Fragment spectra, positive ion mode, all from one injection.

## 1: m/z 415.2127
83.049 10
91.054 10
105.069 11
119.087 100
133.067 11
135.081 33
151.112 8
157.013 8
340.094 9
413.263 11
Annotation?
Likely formula C24H30O6 ([M+H]+, ion C24H31O6+). Observed at 274 s.

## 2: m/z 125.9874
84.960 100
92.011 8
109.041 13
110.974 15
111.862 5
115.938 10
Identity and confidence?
Reads as inorganic or metal-containing ion. (p = 0.80). Observed at 291 s.

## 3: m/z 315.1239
105.033 62 C7H5O+
109.043 5
138.833 4
149.061 100 C9H9O2+
150.064 17
151.070 5
163.147 6
180.978 4
261.043 5
279.160 5
What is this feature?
Tentatively Diethylene glycol dibenzoate, O=C(OCCOCCOC(=O)c1ccccc1)c1ccccc1 or a related isomer (C18H18O5, [M+H]+). A better scan would help confirm this. (p = 0.59). Observed at 285 s.
Ranked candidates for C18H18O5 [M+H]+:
Diethylene glycol dibenzoate, O=C(OCCOCCOC(=O)c1ccccc1)c1ccccc1: 36%
none of these: 64%

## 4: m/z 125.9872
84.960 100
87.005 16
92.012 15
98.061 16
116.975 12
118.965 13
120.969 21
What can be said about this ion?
Reads as inorganic or metal-containing ion. (p = 0.65). Observed at 285 s.

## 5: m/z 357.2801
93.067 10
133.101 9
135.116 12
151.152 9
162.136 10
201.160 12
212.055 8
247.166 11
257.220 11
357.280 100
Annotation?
Tentative composition C24H37O2+. Observed at 278 s.

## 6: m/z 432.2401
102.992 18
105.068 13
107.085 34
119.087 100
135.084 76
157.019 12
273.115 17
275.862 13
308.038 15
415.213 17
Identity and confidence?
Ion formula C24H34NO6+; adduct and structure open. A better scan would help confirm this. Some main peaks are unassigned, so the spectrum may be mixed. Observed at 273 s.

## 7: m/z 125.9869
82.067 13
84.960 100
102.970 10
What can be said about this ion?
Reads as calcium adduct ion (CaC3H4NO2+). A better scan would help confirm this. (p = 0.87). Observed at 294 s.

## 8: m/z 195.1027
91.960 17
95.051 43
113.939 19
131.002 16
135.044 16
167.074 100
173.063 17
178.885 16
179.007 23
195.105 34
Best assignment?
Likely formula C11H14O3 ([M+H]+, ion C11H15O3+). Observed at 276 s.

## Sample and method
Mass spectrometer: maXis
Run details: run type: blank
Title: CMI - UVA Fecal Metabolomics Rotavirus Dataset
Keywords: CMI, GNPS, Fecal, Metabolomics
